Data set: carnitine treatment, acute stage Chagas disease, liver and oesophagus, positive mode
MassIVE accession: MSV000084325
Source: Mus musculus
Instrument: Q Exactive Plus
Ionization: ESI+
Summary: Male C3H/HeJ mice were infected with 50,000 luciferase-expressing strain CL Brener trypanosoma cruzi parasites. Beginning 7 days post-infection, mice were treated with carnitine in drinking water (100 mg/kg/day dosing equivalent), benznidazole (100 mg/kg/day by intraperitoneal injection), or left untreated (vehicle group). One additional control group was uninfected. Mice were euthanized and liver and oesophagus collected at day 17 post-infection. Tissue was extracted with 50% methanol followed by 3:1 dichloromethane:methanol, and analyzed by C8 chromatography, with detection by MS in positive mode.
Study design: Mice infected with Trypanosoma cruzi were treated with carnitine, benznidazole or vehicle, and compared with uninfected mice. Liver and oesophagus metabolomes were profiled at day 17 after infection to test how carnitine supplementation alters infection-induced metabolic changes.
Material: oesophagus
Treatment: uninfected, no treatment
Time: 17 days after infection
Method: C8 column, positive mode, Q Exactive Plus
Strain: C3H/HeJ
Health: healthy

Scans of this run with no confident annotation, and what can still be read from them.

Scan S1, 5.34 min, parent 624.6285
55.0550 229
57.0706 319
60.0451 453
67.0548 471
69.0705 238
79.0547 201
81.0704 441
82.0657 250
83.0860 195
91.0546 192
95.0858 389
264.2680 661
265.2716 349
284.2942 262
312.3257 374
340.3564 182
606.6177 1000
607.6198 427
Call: Tentatively the lipid Cer 40:0;O2 (C40H81NO3, [M+H]+). Confidence 0.53.
Peak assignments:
  m/z 55.0550 C4H7+
  m/z 57.0706 C4H9+
  m/z 60.0451 C2H6NO+
  m/z 67.0548 C5H7+
  m/z 69.0705 C5H9+
  m/z 79.0547 C6H7+
  m/z 81.0704 C6H9+
  m/z 82.0657 C5H8N+
  m/z 83.0860 C6H11+
  m/z 91.0546 C7H7+
  m/z 95.0858 C7H11+
  m/z 264.2680 C18H34N+
  m/z 284.2942 C18H38NO+
  m/z 312.3257 C20H42NO+
  m/z 606.6177 C40H80NO2+ (H2O lost)

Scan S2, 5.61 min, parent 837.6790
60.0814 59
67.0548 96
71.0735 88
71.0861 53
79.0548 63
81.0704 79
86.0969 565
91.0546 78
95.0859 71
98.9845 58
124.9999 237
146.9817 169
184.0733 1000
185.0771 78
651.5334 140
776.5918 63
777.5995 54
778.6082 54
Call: Low-mass fragments fit 95.0859 C7H11+, 91.0546 C7H7+, 86.0969 C5H12N+, 81.0704 C6H9+, 79.0548 C6H7+, 71.0861 C5H11+, 67.0548 C5H7+, 60.0814 C3H10N+. No confident formula. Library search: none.

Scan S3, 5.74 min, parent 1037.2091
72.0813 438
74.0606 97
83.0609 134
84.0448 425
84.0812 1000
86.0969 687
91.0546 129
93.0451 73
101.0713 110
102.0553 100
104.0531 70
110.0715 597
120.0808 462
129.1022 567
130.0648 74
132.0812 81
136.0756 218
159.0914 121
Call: Low-mass fragments fit 159.0914 C10H11N2+, 132.0812 C9H10N+, 130.0648 C9H8N+, 120.0808 C8H10N+, 110.0715 C5H8N3+, 102.0553 C4H8NO2+, 101.0713 C4H9N2O+, 93.0451 C5H5N2+, 91.0546 C7H7+, 86.0969 C5H12N+, 84.0812 C5H10N+, 84.0448 C4H6NO+, 83.0609 C4H7N2+, 74.0606 C3H8NO+, 72.0813 C4H10N+. Commonly read as 120.0808 (phenylalanine immonium), 110.0715 (histidine immonium), 84.0812 (lysine or pipecolate immonium), though other structures fit. No confident formula. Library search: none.

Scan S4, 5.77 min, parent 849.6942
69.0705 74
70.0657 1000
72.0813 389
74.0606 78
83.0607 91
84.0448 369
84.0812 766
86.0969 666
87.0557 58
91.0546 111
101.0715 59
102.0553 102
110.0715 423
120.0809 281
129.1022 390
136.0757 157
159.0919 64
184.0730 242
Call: Low-mass fragments fit 159.0919 C10H11N2+, 120.0809 C8H10N+, 110.0715 C5H8N3+, 102.0553 C4H8NO2+, 101.0715 C4H9N2O+, 91.0546 C7H7+, 87.0557 C3H7N2O+, 86.0969 C5H12N+, 84.0812 C5H10N+, 84.0448 C4H6NO+, 83.0607 C4H7N2+, 74.0606 C3H8NO+, 72.0813 C4H10N+, 70.0657 C4H8N+, 69.0705 C5H9+. Commonly read as 120.0809 (phenylalanine immonium), 110.0715 (histidine immonium), 84.0812 (lysine or pipecolate immonium), though other structures fit. No confident formula. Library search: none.

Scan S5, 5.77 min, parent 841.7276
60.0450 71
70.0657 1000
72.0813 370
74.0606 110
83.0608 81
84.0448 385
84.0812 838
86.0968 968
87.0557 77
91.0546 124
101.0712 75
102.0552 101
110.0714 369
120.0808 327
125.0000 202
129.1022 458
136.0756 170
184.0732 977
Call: Low-mass fragments fit 120.0808 C8H10N+, 110.0714 C5H8N3+, 102.0552 C4H8NO2+, 101.0712 C4H9N2O+, 91.0546 C7H7+, 87.0557 C3H7N2O+, 86.0968 C5H12N+, 84.0812 C5H10N+, 84.0448 C4H6NO+, 83.0608 C4H7N2+, 74.0606 C3H8NO+, 72.0813 C4H10N+, 70.0657 C4H8N+, 60.0450 C2H6NO+. Commonly read as 120.0808 (phenylalanine immonium), 110.0714 (histidine immonium), 84.0812 (lysine or pipecolate immonium), though other structures fit. No confident formula. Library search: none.

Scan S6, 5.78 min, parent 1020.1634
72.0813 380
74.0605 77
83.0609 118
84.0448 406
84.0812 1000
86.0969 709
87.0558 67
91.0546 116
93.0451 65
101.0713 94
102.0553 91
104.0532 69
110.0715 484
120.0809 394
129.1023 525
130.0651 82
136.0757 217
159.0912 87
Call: Low-mass fragments fit 130.0651 C9H8N+, 120.0809 C8H10N+, 110.0715 C5H8N3+, 102.0553 C4H8NO2+, 101.0713 C4H9N2O+, 93.0451 C5H5N2+, 91.0546 C7H7+, 87.0558 C3H7N2O+, 86.0969 C5H12N+, 84.0812 C5H10N+, 84.0448 C4H6NO+, 83.0609 C4H7N2+, 74.0605 C3H8NO+, 72.0813 C4H10N+. Commonly read as 120.0809 (phenylalanine immonium), 110.0715 (histidine immonium), 84.0812 (lysine or pipecolate immonium), though other structures fit. No confident formula. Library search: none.

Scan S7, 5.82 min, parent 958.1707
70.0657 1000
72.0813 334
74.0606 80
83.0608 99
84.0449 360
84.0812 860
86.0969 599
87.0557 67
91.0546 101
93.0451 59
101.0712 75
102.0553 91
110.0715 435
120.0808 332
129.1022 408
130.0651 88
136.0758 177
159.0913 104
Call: Low-mass fragments fit 159.0913 C10H11N2+, 130.0651 C9H8N+, 120.0808 C8H10N+, 110.0715 C5H8N3+, 102.0553 C4H8NO2+, 101.0712 C4H9N2O+, 93.0451 C5H5N2+, 91.0546 C7H7+, 87.0557 C3H7N2O+, 86.0969 C5H12N+, 84.0812 C5H10N+, 84.0449 C4H6NO+, 83.0608 C4H7N2+, 74.0606 C3H8NO+, 72.0813 C4H10N+, 70.0657 C4H8N+. Commonly read as 120.0808 (phenylalanine immonium), 110.0715 (histidine immonium), 84.0812 (lysine or pipecolate immonium), though other structures fit. No confident formula. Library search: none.

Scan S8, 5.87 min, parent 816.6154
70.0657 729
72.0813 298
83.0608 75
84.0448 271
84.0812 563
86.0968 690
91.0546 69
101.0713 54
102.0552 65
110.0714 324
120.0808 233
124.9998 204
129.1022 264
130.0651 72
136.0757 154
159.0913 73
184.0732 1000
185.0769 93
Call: Low-mass fragments fit 159.0913 C10H11N2+, 130.0651 C9H8N+, 120.0808 C8H10N+, 110.0714 C5H8N3+, 102.0552 C4H8NO2+, 101.0713 C4H9N2O+, 91.0546 C7H7+, 86.0968 C5H12N+, 84.0812 C5H10N+, 84.0448 C4H6NO+, 83.0608 C4H7N2+, 72.0813 C4H10N+, 70.0657 C4H8N+. Commonly read as 120.0808 (phenylalanine immonium), 110.0714 (histidine immonium), 84.0812 (lysine or pipecolate immonium), though other structures fit. No confident formula. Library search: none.

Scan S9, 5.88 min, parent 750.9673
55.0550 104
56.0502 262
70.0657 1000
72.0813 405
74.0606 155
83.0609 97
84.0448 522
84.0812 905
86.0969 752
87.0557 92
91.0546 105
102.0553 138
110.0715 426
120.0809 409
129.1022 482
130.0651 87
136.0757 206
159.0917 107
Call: Low-mass fragments fit 159.0917 C10H11N2+, 130.0651 C9H8N+, 120.0809 C8H10N+, 110.0715 C5H8N3+, 102.0553 C4H8NO2+, 91.0546 C7H7+, 87.0557 C3H7N2O+, 86.0969 C5H12N+, 84.0812 C5H10N+, 84.0448 C4H6NO+, 83.0609 C4H7N2+, 74.0606 C3H8NO+, 72.0813 C4H10N+, 70.0657 C4H8N+, 56.0502 C3H6N+, 55.0550 C4H7+. Commonly read as 120.0809 (phenylalanine immonium), 110.0715 (histidine immonium), 84.0812 (lysine or pipecolate immonium), though other structures fit. No confident formula. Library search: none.

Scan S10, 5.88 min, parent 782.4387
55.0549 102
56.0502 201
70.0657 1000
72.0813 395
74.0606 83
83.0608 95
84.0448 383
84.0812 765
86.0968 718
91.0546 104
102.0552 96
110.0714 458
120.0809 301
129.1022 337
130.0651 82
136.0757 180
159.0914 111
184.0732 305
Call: Low-mass fragments fit 159.0914 C10H11N2+, 130.0651 C9H8N+, 120.0809 C8H10N+, 110.0714 C5H8N3+, 102.0552 C4H8NO2+, 91.0546 C7H7+, 86.0968 C5H12N+, 84.0812 C5H10N+, 84.0448 C4H6NO+, 83.0608 C4H7N2+, 74.0606 C3H8NO+, 72.0813 C4H10N+, 70.0657 C4H8N+, 56.0502 C3H6N+, 55.0549 C4H7+. Commonly read as 120.0809 (phenylalanine immonium), 110.0714 (histidine immonium), 84.0812 (lysine or pipecolate immonium), though other structures fit. No confident formula. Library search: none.

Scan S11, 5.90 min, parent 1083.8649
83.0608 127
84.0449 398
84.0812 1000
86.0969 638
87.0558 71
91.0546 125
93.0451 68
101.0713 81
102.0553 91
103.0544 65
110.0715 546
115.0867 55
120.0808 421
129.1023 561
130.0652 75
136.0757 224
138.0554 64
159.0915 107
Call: Low-mass fragments fit 159.0915 C10H11N2+, 138.0554 C7H8NO2+, 130.0652 C9H8N+, 120.0808 C8H10N+, 115.0867 C5H11N2O+, 110.0715 C5H8N3+, 103.0544 C8H7+, 102.0553 C4H8NO2+, 101.0713 C4H9N2O+, 93.0451 C5H5N2+, 91.0546 C7H7+, 87.0558 C3H7N2O+, 86.0969 C5H12N+, 84.0812 C5H10N+, 84.0449 C4H6NO+, 83.0608 C4H7N2+. Commonly read as 120.0808 (phenylalanine immonium), 110.0715 (histidine immonium), 86.0969 (leucine or isoleucine immonium), though other structures fit. No confident formula. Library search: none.

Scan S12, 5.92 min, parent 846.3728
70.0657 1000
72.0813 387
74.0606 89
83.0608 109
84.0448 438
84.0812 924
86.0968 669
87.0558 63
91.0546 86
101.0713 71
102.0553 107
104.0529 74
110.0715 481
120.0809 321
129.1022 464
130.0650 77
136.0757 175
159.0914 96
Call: Low-mass fragments fit 159.0914 C10H11N2+, 130.0650 C9H8N+, 120.0809 C8H10N+, 110.0715 C5H8N3+, 102.0553 C4H8NO2+, 101.0713 C4H9N2O+, 91.0546 C7H7+, 87.0558 C3H7N2O+, 86.0968 C5H12N+, 84.0812 C5H10N+, 84.0448 C4H6NO+, 83.0608 C4H7N2+, 74.0606 C3H8NO+, 72.0813 C4H10N+, 70.0657 C4H8N+. Commonly read as 120.0809 (phenylalanine immonium), 110.0715 (histidine immonium), 84.0812 (lysine or pipecolate immonium), though other structures fit. No confident formula. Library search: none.

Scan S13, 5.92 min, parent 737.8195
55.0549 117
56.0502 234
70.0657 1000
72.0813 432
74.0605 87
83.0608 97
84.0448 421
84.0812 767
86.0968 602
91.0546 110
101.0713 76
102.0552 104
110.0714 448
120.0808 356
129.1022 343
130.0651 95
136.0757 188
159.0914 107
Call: Low-mass fragments fit 159.0914 C10H11N2+, 130.0651 C9H8N+, 120.0808 C8H10N+, 110.0714 C5H8N3+, 102.0552 C4H8NO2+, 101.0713 C4H9N2O+, 91.0546 C7H7+, 86.0968 C5H12N+, 84.0812 C5H10N+, 84.0448 C4H6NO+, 83.0608 C4H7N2+, 74.0605 C3H8NO+, 72.0813 C4H10N+, 70.0657 C4H8N+, 56.0502 C3H6N+, 55.0549 C4H7+. Commonly read as 120.0808 (phenylalanine immonium), 110.0714 (histidine immonium), 84.0812 (lysine or pipecolate immonium), though other structures fit. No confident formula. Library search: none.

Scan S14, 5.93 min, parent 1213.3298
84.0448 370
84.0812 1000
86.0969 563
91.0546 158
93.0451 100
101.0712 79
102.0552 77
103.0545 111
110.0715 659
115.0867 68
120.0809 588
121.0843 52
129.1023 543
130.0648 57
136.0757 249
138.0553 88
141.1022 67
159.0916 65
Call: Low-mass fragments fit 159.0916 C10H11N2+, 138.0553 C7H8NO2+, 130.0648 C9H8N+, 120.0809 C8H10N+, 115.0867 C5H11N2O+, 110.0715 C5H8N3+, 103.0545 C8H7+, 102.0552 C4H8NO2+, 101.0712 C4H9N2O+, 93.0451 C5H5N2+, 91.0546 C7H7+, 86.0969 C5H12N+, 84.0812 C5H10N+, 84.0448 C4H6NO+. Commonly read as 120.0809 (phenylalanine immonium), 110.0715 (histidine immonium), 91.0546 (benzyl or tropylium), though other structures fit. No confident formula. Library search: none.

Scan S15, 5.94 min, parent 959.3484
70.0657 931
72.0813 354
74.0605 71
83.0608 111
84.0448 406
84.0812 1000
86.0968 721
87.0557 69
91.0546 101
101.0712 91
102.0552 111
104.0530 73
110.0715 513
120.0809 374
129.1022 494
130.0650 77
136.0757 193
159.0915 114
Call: Low-mass fragments fit 159.0915 C10H11N2+, 130.0650 C9H8N+, 120.0809 C8H10N+, 110.0715 C5H8N3+, 102.0552 C4H8NO2+, 101.0712 C4H9N2O+, 91.0546 C7H7+, 87.0557 C3H7N2O+, 86.0968 C5H12N+, 84.0812 C5H10N+, 84.0448 C4H6NO+, 83.0608 C4H7N2+, 74.0605 C3H8NO+, 72.0813 C4H10N+, 70.0657 C4H8N+. Commonly read as 120.0809 (phenylalanine immonium), 110.0715 (histidine immonium), 86.0968 (leucine or isoleucine immonium), though other structures fit. No confident formula. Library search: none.

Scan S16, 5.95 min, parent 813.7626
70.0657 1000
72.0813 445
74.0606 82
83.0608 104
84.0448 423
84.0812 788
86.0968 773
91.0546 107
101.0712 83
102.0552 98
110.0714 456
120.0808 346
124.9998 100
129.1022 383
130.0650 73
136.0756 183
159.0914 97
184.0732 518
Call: Low-mass fragments fit 159.0914 C10H11N2+, 130.0650 C9H8N+, 120.0808 C8H10N+, 110.0714 C5H8N3+, 102.0552 C4H8NO2+, 101.0712 C4H9N2O+, 91.0546 C7H7+, 86.0968 C5H12N+, 84.0812 C5H10N+, 84.0448 C4H6NO+, 83.0608 C4H7N2+, 74.0606 C3H8NO+, 72.0813 C4H10N+, 70.0657 C4H8N+. Commonly read as 120.0808 (phenylalanine immonium), 110.0714 (histidine immonium), 84.0812 (lysine or pipecolate immonium), though other structures fit. No confident formula. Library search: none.

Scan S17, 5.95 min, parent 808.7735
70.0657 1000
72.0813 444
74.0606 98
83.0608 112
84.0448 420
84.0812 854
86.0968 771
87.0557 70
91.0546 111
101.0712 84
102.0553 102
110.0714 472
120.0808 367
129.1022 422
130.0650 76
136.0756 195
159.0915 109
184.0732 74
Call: Low-mass fragments fit 159.0915 C10H11N2+, 130.0650 C9H8N+, 120.0808 C8H10N+, 110.0714 C5H8N3+, 102.0553 C4H8NO2+, 101.0712 C4H9N2O+, 91.0546 C7H7+, 87.0557 C3H7N2O+, 86.0968 C5H12N+, 84.0812 C5H10N+, 84.0448 C4H6NO+, 83.0608 C4H7N2+, 74.0606 C3H8NO+, 72.0813 C4H10N+, 70.0657 C4H8N+. Commonly read as 120.0808 (phenylalanine immonium), 110.0714 (histidine immonium), 84.0812 (lysine or pipecolate immonium), though other structures fit. No confident formula. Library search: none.

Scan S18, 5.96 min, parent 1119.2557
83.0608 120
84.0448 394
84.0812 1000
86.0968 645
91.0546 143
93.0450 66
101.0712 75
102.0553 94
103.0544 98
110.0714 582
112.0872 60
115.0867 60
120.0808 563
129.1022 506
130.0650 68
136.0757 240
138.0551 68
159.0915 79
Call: Low-mass fragments fit 159.0915 C10H11N2+, 138.0551 C7H8NO2+, 130.0650 C9H8N+, 120.0808 C8H10N+, 115.0867 C5H11N2O+, 112.0872 C5H10N3+, 110.0714 C5H8N3+, 103.0544 C8H7+, 102.0553 C4H8NO2+, 101.0712 C4H9N2O+, 93.0450 C5H5N2+, 91.0546 C7H7+, 86.0968 C5H12N+, 84.0812 C5H10N+, 84.0448 C4H6NO+, 83.0608 C4H7N2+. Commonly read as 120.0808 (phenylalanine immonium), 110.0714 (histidine immonium), 86.0968 (leucine or isoleucine immonium), though other structures fit. No confident formula. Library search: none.

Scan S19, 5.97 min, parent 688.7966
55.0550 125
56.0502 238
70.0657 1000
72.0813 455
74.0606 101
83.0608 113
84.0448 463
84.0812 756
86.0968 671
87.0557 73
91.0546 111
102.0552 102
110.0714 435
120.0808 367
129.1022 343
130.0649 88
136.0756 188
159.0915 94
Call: Low-mass fragments fit 159.0915 C10H11N2+, 130.0649 C9H8N+, 120.0808 C8H10N+, 110.0714 C5H8N3+, 102.0552 C4H8NO2+, 91.0546 C7H7+, 87.0557 C3H7N2O+, 86.0968 C5H12N+, 84.0812 C5H10N+, 84.0448 C4H6NO+, 83.0608 C4H7N2+, 74.0606 C3H8NO+, 72.0813 C4H10N+, 70.0657 C4H8N+, 56.0502 C3H6N+, 55.0550 C4H7+. Commonly read as 120.0808 (phenylalanine immonium), 110.0714 (histidine immonium), 86.0968 (leucine or isoleucine immonium), though other structures fit. No confident formula. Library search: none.

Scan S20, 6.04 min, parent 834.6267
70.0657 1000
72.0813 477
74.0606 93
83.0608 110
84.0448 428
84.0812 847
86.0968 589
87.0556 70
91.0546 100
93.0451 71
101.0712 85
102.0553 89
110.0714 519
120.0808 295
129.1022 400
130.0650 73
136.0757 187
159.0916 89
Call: Low-mass fragments fit 159.0916 C10H11N2+, 130.0650 C9H8N+, 120.0808 C8H10N+, 110.0714 C5H8N3+, 102.0553 C4H8NO2+, 101.0712 C4H9N2O+, 93.0451 C5H5N2+, 91.0546 C7H7+, 87.0556 C3H7N2O+, 86.0968 C5H12N+, 84.0812 C5H10N+, 84.0448 C4H6NO+, 83.0608 C4H7N2+, 74.0606 C3H8NO+, 72.0813 C4H10N+, 70.0657 C4H8N+. Commonly read as 120.0808 (phenylalanine immonium), 110.0714 (histidine immonium), 86.0968 (leucine or isoleucine immonium), though other structures fit. No confident formula. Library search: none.

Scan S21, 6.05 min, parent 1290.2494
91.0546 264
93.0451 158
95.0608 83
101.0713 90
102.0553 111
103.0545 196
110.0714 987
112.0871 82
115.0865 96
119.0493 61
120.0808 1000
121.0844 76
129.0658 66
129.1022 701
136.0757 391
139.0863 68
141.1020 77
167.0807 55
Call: Low-mass fragments fit 129.0658 C5H9N2O2+, 120.0808 C8H10N+, 115.0865 C5H11N2O+, 112.0871 C5H10N3+, 110.0714 C5H8N3+, 103.0545 C8H7+, 102.0553 C4H8NO2+, 101.0713 C4H9N2O+, 95.0608 C5H7N2+, 93.0451 C5H5N2+, 91.0546 C7H7+. Commonly read as 120.0808 (phenylalanine immonium), 110.0714 (histidine immonium), 91.0546 (benzyl or tropylium), though other structures fit. No confident formula. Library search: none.

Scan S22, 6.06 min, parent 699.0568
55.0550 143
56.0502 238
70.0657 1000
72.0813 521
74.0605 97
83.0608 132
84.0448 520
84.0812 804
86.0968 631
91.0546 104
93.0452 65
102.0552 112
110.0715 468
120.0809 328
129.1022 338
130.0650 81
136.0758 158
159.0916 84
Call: Low-mass fragments fit 159.0916 C10H11N2+, 136.0758 C8H10NO+, 130.0650 C9H8N+, 120.0809 C8H10N+, 110.0715 C5H8N3+, 102.0552 C4H8NO2+, 93.0452 C5H5N2+, 91.0546 C7H7+, 86.0968 C5H12N+, 84.0812 C5H10N+, 84.0448 C4H6NO+, 83.0608 C4H7N2+, 74.0605 C3H8NO+, 72.0813 C4H10N+, 70.0657 C4H8N+, 56.0502 C3H6N+, 55.0550 C4H7+. Commonly read as 136.0758 (tyrosine immonium), 120.0809 (phenylalanine immonium), 110.0715 (histidine immonium), though other structures fit. No confident formula. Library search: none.

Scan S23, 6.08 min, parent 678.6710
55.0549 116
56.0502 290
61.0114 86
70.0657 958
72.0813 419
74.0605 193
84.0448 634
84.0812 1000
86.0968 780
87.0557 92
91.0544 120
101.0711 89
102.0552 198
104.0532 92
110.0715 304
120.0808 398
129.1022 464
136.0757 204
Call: Low-mass fragments fit 120.0808 C8H10N+, 110.0715 C5H8N3+, 102.0552 C4H8NO2+, 101.0711 C4H9N2O+, 91.0544 C7H7+, 87.0557 C3H7N2O+, 86.0968 C5H12N+, 84.0812 C5H10N+, 84.0448 C4H6NO+, 74.0605 C3H8NO+, 72.0813 C4H10N+, 70.0657 C4H8N+, 56.0502 C3H6N+, 55.0549 C4H7+. Commonly read as 120.0808 (phenylalanine immonium), 110.0715 (histidine immonium), 86.0968 (leucine or isoleucine immonium), though other structures fit. No confident formula. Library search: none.

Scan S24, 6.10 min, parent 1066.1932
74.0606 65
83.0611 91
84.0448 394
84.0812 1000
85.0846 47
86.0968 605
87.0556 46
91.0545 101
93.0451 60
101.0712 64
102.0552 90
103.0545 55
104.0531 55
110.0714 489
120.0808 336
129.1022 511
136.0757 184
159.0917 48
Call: Low-mass fragments fit 120.0808 C8H10N+, 110.0714 C5H8N3+, 103.0545 C8H7+, 102.0552 C4H8NO2+, 101.0712 C4H9N2O+, 93.0451 C5H5N2+, 91.0545 C7H7+, 86.0968 C5H12N+, 84.0812 C5H10N+, 84.0448 C4H6NO+, 83.0611 C4H7N2+, 74.0606 C3H8NO+. Commonly read as 120.0808 (phenylalanine immonium), 110.0714 (histidine immonium), 86.0968 (leucine or isoleucine immonium), though other structures fit. No confident formula. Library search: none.

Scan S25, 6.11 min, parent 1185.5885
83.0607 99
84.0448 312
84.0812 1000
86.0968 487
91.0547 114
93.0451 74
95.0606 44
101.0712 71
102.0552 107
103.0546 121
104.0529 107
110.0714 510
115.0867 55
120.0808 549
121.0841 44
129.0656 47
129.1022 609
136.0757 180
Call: Low-mass fragments fit 120.0808 C8H10N+, 115.0867 C5H11N2O+, 110.0714 C5H8N3+, 103.0546 C8H7+, 102.0552 C4H8NO2+, 101.0712 C4H9N2O+, 93.0451 C5H5N2+, 91.0547 C7H7+, 86.0968 C5H12N+, 84.0812 C5H10N+, 84.0448 C4H6NO+, 83.0607 C4H7N2+. Commonly read as 120.0808 (phenylalanine immonium), 110.0714 (histidine immonium), 86.0968 (leucine or isoleucine immonium), though other structures fit. No confident formula. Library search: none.
